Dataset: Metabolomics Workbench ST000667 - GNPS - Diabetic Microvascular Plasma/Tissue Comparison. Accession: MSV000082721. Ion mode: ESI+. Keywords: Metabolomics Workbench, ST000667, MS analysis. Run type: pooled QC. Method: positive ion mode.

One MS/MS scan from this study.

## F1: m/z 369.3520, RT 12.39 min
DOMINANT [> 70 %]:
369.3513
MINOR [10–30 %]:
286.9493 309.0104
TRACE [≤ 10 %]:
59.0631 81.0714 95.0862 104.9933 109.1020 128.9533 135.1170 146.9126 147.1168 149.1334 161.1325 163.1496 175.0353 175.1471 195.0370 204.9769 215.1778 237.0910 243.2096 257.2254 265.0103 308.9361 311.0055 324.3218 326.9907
Best ion formula, uncertain: C27H45+. The call may need more than this one scan.
